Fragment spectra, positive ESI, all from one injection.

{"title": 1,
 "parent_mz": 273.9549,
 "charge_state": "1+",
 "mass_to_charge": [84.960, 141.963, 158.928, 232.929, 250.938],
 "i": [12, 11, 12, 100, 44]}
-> Likely inorganic or metal-containing ion. (p = 0.80). It comes off at 619 s. Collision energy 30.

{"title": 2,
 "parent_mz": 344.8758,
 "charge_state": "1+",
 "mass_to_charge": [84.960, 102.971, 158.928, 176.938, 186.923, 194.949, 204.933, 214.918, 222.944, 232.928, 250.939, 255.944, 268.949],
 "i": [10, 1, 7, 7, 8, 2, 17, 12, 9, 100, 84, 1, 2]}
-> Likely inorganic or metal-containing ion. (p = 0.80). It comes off at 620 s. Collision energy 30.

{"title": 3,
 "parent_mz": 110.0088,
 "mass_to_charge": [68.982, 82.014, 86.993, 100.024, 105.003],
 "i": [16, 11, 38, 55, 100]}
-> Reads as magnesium adduct ion (MgC3H4NO2+). (p = 0.96). It comes off at 621 s. Collision energy 30.

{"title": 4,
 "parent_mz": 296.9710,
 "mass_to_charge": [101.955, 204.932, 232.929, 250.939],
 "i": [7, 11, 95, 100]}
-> Likely inorganic or metal-containing ion. This scan alone may not settle the call. (p = 0.78). It comes off at 620 s. Collision energy 30.

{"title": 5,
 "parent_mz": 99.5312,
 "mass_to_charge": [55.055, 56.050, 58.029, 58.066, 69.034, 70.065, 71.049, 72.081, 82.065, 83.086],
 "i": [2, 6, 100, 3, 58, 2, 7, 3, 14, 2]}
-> No confident match or formula. It comes off at 620 s. Collision energy 30.

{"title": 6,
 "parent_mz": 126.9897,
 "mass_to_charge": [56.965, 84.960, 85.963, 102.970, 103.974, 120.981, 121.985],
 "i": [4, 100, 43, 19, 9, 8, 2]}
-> Likely inorganic or metal-containing ion. (p = 0.80). It comes off at 620 s. Collision energy 30.

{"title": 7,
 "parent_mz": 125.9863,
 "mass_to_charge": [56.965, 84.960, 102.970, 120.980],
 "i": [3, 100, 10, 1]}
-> Reads as calcium adduct ion (CaC3H4NO2+). (p = 0.65). It comes off at 621 s. Collision energy 30.

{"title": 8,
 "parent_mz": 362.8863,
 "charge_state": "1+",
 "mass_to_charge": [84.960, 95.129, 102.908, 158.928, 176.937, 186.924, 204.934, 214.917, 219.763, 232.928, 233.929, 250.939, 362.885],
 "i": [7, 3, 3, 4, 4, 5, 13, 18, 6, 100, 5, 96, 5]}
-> Likely inorganic or metal-containing ion. (p = 0.80). It comes off at 620 s. Collision energy 30.

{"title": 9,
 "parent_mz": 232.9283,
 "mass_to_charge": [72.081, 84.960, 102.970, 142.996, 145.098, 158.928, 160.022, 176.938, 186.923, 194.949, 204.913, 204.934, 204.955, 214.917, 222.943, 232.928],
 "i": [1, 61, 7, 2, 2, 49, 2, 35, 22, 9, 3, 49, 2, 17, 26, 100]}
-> Likely inorganic or metal-containing ion. (p = 0.80). It comes off at 619 s. Collision energy 30.

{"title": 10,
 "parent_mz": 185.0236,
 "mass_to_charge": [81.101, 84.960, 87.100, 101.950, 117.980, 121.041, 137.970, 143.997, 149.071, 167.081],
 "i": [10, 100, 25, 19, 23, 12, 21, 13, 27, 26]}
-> Likely inorganic or metal-containing ion. (p = 0.80). It comes off at 619 s. Collision energy 30.

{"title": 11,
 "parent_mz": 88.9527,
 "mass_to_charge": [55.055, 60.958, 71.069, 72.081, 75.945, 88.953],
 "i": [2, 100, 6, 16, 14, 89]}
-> Likely inorganic or metal-containing ion. (p = 0.80). It comes off at 621 s. Collision energy 30.

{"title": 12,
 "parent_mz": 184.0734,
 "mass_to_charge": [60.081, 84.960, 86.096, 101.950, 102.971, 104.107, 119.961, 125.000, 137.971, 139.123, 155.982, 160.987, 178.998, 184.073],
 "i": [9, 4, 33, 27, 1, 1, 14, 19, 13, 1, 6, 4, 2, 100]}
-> Phosphocholine, C[N+](C)(C)CCOP(=O)([O-])O; C5H15NO4P, [M]+. No standard was run. It comes off at 621 s. Collision energy 30.

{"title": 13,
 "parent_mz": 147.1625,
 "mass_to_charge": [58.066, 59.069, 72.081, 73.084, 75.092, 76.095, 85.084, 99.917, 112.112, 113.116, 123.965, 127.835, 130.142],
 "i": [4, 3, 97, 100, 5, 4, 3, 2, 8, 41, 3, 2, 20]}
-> By mass alone: 75.092 C3H11N2+, 72.081 C4H10N+. The spectrum may be mixed. It comes off at 621 s. Collision energy 30.

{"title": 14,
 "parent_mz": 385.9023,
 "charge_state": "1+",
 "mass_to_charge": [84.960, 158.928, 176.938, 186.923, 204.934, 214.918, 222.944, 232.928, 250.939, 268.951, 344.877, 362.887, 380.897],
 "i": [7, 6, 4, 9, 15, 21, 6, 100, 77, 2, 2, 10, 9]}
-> Likely inorganic or metal-containing ion. (p = 0.80). It comes off at 620 s. Collision energy 30.

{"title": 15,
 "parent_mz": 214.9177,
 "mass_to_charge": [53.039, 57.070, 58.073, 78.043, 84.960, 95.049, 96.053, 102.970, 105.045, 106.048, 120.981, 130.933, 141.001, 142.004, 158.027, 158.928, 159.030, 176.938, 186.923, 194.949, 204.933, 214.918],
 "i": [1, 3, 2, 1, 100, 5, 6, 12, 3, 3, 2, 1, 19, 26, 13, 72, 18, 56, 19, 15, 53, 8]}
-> Likely inorganic or metal-containing ion. (p = 0.80). It comes off at 619 s. Collision energy 30.

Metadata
Organism or sample type: Arabidopsis thaliana
Acquired on: Thermo Q Exactive HF hybrid Orbitrap
Method: HILIC amide, positive mode
Material: plant tissue
Project: Arabidopsis Nit1 knockout metabolomics
